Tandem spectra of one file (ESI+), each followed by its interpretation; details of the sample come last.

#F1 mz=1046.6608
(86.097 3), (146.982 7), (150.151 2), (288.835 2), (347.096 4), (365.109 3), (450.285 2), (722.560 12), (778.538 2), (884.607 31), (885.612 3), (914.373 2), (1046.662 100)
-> Tentatively iGb3Cer d18:1/16:0, CCCCCCCCCCCCCC=CC(O)C(COC1OC(CO)C(OC2OC(CO)C(O)C(OC3OC(CO)C(O)C(O)C3O)C2O)C(O)C1O)NC(=O)CCCCCCCCCCCCCCC or a related isomer (C52H97NO18, [M+Na]+). Estimated probability 0.52. It comes off at 6.6 min.
Peaks:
  1046.662 C52H97NNaO18+ (precursor)
  884.607 C46H87NNaO13+
  347.096 C12H20NaO10+
  86.097 C5H12N+
Chance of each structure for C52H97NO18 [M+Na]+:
  0.08 iGb3Cer d18:1/16:0, CCCCCCCCCCCCCC=CC(O)C(COC1OC(CO)C(OC2OC(CO)C(O)C(OC3OC(CO)C(O)C(O)C3O)C2O)C(O)C1O)NC(=O)CCCCCCCCCCCCCCC
  0.07 CCCCCCCCCCCCCC=CC(O)C(COC1OC(CO)C(OC2OC(CO)C(OC3OC(CO)C(O)C(O)C3O)C(O)C2O)C(O)C1O)NC(=O)CCCCCCCCCCCCCCC
  0.04 CCCCCCCCCCCCC=CC(O)C(COC1OC(CO)C(OC2OC(CO)C(OC3OC(CO)C(O)C(O)C3O)C(O)C2O)C(O)C1O)NC(=O)CCCCCCCCCCCCCCCC
  0.03 CCCCCCCCCCCCCCC=CC(O)C(COC1OC(CO)C(OC2OC(CO)C(OC3OC(CO)C(O)C(O)C3O)C(O)C2O)C(O)C1O)NC(=O)CCCCCCCCCCCCCC
  0.78 something else

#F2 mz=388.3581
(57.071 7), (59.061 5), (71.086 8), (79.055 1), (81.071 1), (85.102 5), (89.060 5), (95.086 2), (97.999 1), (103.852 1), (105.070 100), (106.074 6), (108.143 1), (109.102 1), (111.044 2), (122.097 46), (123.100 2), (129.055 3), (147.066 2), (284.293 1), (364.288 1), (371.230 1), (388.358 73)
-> Tentatively N-(2-phenylethyl)octadecanamide, CCCCCCCCCCCCCCCCCC(=O)NCCc1ccccc1 or a related isomer (C26H45NO, [M+H]+). This structure is predicted, not taken from a compound database. Likely class: Fatty Acyls. Estimated probability 0.67. It comes off at 4.5 min.
Peaks:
  388.358 C26H46NO+ (precursor)
  122.097 C8H12N+
  105.070 C8H9+
  85.102 C6H13+
  71.086 C5H11+
  57.071 C4H9+
Chance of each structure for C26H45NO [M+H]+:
  0.67 N-(2-phenylethyl)octadecanamide, CCCCCCCCCCCCCCCCCC(=O)NCCc1ccccc1 (in silico)
  0.33 something else

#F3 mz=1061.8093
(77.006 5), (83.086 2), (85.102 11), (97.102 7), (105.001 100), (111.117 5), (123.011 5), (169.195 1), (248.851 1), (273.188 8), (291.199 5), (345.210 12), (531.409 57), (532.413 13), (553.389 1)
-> Best ion formula, uncertain: C60H117O10S2+. Estimated probability 0.58. It comes off at 5.9 min.
Peaks:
  345.210 C18H33O4S+
  291.199 C15H31O3S+
  273.188 C15H29O2S+
  123.011 C3H7O3S+
  111.117 C8H15+
  105.001 C3H5O2S+
  97.102 C7H13+
  85.102 C6H13+
  77.006 C2H5OS+

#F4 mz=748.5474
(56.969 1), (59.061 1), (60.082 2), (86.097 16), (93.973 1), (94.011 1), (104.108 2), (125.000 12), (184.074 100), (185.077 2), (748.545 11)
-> Probably PC 32:1;O, C40H78NO9P, as [M+H]+. Estimated probability 0.81. It comes off at 5.7 min.
Peaks:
  748.545 C40H79NO9P+ (precursor)
  184.074 C5H15NO4P+
  125.000 C2H6O4P+
  86.097 C5H12N+

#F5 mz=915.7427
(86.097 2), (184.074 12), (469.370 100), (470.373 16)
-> Best ion formula, uncertain: C58H100NaO6+. Estimated probability 0.56. It comes off at 5.4 min.
Peaks:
  184.074 C9H12O4+•

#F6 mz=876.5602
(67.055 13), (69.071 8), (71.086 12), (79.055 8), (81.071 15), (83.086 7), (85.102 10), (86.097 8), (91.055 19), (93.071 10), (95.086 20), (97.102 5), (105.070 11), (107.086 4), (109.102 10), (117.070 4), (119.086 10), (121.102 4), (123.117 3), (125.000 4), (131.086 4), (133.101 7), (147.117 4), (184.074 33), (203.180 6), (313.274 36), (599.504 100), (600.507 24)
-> Best ion formula, uncertain: C45H83NO13P+. Estimated probability 0.57. It comes off at 5.8 min.
Peaks:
  599.504 C39H67O4+
  313.274 C19H37O3+
  203.180 C15H23+
  184.074 C5H15NO4P+
  147.117 C11H15+
  133.101 C10H13+
  131.086 C10H11+
  125.000 C2H6O4P+
  121.102 C9H13+
  119.086 C9H11+
  109.102 C8H13+
  107.086 C8H11+
  105.070 C8H9+
  97.102 C7H13+
  95.086 C7H11+
  93.071 C7H9+
  91.055 C7H7+
  85.102 C6H13+
  83.086 C6H11+
  81.071 C6H9+
  79.055 C6H7+
  71.086 C5H11+
  69.071 C5H9+
  67.055 C5H7+

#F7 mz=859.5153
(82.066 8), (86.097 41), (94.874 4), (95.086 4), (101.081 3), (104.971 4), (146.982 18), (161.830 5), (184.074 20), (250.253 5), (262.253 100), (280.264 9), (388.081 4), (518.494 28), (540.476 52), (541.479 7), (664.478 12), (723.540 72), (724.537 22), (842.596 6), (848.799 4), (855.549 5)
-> Small ions: 86.097 C5H12N+, 82.066 C5H8N+. No confident formula. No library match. It comes off at 5.7 min.

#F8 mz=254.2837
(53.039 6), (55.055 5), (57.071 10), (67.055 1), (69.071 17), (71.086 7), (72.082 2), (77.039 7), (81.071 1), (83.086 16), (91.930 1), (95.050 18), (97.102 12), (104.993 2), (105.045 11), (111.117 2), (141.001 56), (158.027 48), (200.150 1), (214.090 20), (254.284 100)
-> Small ions: 97.102 C7H13+, 83.086 C6H11+, 71.086 C5H11+, 69.071 C5H9+, 57.071 C4H9+, 55.055 C4H7+, 53.039 C4H5+. No confident formula. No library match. It comes off at 5.7 min.

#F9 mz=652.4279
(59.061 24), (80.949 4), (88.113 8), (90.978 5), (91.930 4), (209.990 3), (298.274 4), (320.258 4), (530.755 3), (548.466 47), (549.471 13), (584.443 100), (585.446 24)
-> Small ions: 88.113 C5H14N+, 59.061 C2H7N2+. No confident formula. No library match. It comes off at 6.4 min.

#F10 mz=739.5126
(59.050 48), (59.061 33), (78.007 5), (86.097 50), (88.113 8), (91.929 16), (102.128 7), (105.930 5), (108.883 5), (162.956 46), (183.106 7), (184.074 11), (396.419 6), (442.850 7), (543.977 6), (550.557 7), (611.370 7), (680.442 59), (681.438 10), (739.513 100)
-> Losses from the precursor: C3H9N to 680.442. Small ions: 102.128 C6H16N+, 88.113 C5H14N+, 86.097 C5H12N+, 59.061 C2H7N2+, 59.050 C3H7O+. No confident formula. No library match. It comes off at 5.7 min.

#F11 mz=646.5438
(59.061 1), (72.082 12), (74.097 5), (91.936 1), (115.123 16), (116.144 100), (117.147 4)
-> Small ions: 116.144 C7H18N+, 115.123 C6H15N2+, 72.082 C4H10N+. No confident formula. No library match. It comes off at 5.9 min.

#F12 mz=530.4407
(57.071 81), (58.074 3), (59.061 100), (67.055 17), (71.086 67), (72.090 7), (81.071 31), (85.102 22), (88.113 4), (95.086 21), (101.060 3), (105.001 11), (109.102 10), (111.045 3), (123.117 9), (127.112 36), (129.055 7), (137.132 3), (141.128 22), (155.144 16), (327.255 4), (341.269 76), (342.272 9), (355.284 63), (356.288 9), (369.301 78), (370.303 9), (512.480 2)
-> Composition C30H60NO6+; not identified further. Likely class: Glycerolipids. Estimated probability 1.00. It comes off at 6.5 min.
Peaks:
  369.301 C22H41O4+
  355.284 C21H39O4+
  341.269 C20H37O4+
  155.144 C10H19O+
  141.128 C9H17O+
  129.055 C6H9O3+
  127.112 C8H15O+
  123.117 C9H15+
  109.102 C8H13+
  95.086 C7H11+
  85.102 C6H13+
  81.071 C6H9+
  71.086 C5H11+
  67.055 C5H7+
  57.071 C4H9+

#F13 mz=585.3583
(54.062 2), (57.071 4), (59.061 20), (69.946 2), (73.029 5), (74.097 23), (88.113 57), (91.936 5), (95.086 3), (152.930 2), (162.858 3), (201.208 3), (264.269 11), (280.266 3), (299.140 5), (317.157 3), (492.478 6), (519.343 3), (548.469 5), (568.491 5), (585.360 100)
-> Best ion formula, uncertain: C30H58KO6S+. Another ion of the same compound would help confirm this. Much of the strong signal is not assigned to this ion. It comes off at 6.0 min.

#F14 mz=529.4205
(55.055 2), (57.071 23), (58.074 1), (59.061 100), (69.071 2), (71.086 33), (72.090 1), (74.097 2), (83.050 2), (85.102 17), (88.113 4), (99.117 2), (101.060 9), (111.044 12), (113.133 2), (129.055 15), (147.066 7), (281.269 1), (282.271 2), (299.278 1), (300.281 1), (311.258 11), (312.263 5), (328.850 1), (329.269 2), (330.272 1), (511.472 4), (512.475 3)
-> Best ion formula, uncertain: C29H57N2O6+. Another ion of the same compound would help confirm this. Estimated probability 0.64. It comes off at 6.2 min.
Peaks:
  311.258 C19H35O3+
  147.066 C6H11O4+
  129.055 C6H9O3+
  111.044 C6H7O2+
  101.060 C5H9O2+
  85.102 C6H13+
  71.086 C5H11+
  59.061 C2H7N2+
  57.071 C4H9+

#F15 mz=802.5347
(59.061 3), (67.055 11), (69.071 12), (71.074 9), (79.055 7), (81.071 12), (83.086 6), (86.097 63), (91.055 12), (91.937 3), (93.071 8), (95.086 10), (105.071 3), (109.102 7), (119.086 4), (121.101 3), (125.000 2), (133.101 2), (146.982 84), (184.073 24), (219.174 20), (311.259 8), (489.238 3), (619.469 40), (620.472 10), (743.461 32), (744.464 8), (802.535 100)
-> Composition C44H78NNaO8P+; not identified further. Likely class: Glycerophospholipids. Estimated probability 0.97. It comes off at 5.9 min.
Peaks:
  802.535 C44H78NNaO8P+ (precursor)
  489.238 C25H39NaO6P+
  311.259 C19H35O3+
  146.982 C2H5NaO4P+
  119.086 C9H11+
  109.102 C8H13+
  95.086 C7H11+
  93.071 C7H9+
  91.055 C7H7+
  86.097 C5H12N+
  83.086 C6H11+
  81.071 C6H9+
  79.055 C6H7+
  69.071 C5H9+
  67.055 C5H7+

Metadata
Organism or sample type: Homo sapiens
Preparation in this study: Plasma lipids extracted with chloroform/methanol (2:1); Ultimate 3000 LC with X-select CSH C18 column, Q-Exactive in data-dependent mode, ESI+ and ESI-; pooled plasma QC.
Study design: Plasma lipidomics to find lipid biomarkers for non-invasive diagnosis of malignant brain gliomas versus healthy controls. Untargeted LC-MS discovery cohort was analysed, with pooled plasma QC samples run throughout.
Material: plasma
Extract: chloroform/methanol (2:1)
Study: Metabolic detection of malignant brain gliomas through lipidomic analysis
Keywords: Malignant brain gliomas, Lipidomics
